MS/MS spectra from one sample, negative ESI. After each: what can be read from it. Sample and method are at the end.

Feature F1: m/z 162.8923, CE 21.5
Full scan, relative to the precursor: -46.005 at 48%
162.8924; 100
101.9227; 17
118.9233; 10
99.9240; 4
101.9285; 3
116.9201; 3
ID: Likely inorganic or metal-containing ion. Retention time: 38.8 min.

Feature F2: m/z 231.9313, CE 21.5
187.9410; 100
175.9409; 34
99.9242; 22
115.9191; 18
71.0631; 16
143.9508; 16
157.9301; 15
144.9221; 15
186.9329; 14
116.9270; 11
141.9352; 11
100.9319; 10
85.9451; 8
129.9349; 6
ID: Likely inorganic or metal-containing ion. Retention time: 38.8 min.

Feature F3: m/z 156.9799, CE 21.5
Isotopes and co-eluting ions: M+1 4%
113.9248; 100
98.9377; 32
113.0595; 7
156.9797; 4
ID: Likely inorganic or metal-containing ion. Retention time: 38.8 min.

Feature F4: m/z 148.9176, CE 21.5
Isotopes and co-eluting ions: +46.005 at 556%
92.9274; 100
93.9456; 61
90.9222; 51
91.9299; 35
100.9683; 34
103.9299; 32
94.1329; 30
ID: Likely inorganic or metal-containing ion. Retention time: 38.8 min.

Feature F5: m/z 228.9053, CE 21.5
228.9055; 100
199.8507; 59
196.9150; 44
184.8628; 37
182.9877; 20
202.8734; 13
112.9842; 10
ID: Likely inorganic or metal-containing ion. The spectrum may be mixed. Retention time: 38.8 min.

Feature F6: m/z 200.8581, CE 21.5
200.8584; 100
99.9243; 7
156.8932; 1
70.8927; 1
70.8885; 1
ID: Likely inorganic or metal-containing ion. A better scan would help confirm this. Retention time: 38.8 min.

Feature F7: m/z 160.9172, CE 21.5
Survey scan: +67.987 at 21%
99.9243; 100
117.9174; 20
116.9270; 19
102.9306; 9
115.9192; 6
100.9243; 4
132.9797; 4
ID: Likely inorganic or metal-containing ion. Retention time: 38.8 min.

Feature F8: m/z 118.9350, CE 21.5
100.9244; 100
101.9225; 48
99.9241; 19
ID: Likely inorganic or metal-containing ion. A better scan would help confirm this. The spectrum may be mixed. Retention time: 38.8 min.

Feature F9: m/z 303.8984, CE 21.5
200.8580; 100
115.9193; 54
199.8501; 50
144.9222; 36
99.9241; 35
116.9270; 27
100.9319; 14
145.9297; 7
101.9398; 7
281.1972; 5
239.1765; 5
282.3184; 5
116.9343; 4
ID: Likely inorganic or metal-containing ion. Retention time: 38.8 min.

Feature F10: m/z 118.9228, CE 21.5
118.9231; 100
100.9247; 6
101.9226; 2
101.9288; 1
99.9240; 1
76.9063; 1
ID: Likely inorganic or metal-containing ion. The spectrum may be mixed. Retention time: 38.8 min.

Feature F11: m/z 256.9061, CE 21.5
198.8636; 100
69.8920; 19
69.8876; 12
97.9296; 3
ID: Likely inorganic or metal-containing ion. Retention time: 38.8 min.

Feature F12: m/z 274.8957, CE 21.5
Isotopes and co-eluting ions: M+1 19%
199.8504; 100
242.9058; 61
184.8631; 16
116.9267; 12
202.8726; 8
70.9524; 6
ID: Likely inorganic or metal-containing ion. Retention time: 38.8 min.

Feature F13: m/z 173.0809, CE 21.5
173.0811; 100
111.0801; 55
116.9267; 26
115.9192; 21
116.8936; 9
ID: Likely inorganic or metal-containing ion. A better scan would help confirm this. Retention time: 38.8 min.

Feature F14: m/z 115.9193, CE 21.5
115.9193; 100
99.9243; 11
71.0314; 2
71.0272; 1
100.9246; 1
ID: Likely inorganic or metal-containing ion. Retention time: 38.8 min.

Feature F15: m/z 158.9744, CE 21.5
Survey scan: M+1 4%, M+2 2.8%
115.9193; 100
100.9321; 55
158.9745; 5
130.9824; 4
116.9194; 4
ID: Likely inorganic or metal-containing ion. Retention time: 38.8 min.

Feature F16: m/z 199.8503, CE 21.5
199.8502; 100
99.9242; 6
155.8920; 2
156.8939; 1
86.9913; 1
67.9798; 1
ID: Likely inorganic or metal-containing ion. Retention time: 38.8 min.

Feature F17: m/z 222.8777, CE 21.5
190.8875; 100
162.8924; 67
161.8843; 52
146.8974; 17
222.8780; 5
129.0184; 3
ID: Likely inorganic or metal-containing ion. Retention time: 38.9 min.

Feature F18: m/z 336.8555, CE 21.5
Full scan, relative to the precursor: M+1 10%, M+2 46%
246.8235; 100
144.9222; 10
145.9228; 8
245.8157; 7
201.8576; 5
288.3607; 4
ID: Likely inorganic or metal-containing ion. A better scan would help confirm this. Retention time: 38.9 min.

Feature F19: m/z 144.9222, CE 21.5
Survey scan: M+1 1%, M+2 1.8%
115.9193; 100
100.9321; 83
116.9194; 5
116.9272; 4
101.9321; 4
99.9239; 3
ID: Likely inorganic or metal-containing ion. Retention time: 38.9 min.

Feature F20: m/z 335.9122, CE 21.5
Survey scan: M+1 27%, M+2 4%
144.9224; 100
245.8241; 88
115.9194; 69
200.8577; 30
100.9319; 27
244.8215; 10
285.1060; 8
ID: Likely inorganic or metal-containing ion. Retention time: 38.9 min.

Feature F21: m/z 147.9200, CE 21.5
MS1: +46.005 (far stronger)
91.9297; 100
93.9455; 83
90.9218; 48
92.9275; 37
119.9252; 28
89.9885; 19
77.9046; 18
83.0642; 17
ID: Likely inorganic or metal-containing ion. Retention time: 38.9 min.

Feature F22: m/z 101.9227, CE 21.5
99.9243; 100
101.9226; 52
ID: Likely inorganic or metal-containing ion. A better scan would help confirm this. The spectrum may be mixed. Retention time: 38.9 min.

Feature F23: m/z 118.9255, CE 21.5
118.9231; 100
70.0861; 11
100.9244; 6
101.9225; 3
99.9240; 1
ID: Likely inorganic or metal-containing ion. The spectrum may be mixed. Retention time: 38.9 min.

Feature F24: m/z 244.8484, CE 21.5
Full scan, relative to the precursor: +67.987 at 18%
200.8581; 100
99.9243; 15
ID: Likely inorganic or metal-containing ion. Retention time: 38.9 min.

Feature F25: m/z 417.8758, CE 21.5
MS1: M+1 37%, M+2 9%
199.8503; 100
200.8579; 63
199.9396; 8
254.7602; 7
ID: Likely inorganic or metal-containing ion. Retention time: 38.9 min.

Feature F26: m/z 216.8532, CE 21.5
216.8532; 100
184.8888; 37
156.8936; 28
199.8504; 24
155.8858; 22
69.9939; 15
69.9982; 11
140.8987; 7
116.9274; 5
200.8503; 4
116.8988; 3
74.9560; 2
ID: Likely inorganic or metal-containing ion. The spectrum may be mixed. Retention time: 38.9 min.

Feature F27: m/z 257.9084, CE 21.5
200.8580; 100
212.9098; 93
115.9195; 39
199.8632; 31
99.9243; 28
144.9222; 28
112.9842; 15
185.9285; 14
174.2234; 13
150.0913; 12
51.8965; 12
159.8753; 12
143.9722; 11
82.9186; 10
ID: Likely inorganic or metal-containing ion. Retention time: 38.9 min.

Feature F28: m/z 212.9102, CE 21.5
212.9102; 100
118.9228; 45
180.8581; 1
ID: Likely inorganic or metal-containing ion. Retention time: 38.9 min.

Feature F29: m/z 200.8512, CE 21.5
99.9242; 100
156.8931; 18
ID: Likely inorganic or metal-containing ion. A better scan would help confirm this. The spectrum may be mixed. Retention time: 38.9 min.

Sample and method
Source: Solanum lycopersicum
Acquired on: Thermo Q Exactive Plus Orbitrap
Strain: Moneymaker
Material: roots
Treatment: control (no waterlogging)
Extract: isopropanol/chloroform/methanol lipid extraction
Method: C30 reversed phase, negative mode
Sample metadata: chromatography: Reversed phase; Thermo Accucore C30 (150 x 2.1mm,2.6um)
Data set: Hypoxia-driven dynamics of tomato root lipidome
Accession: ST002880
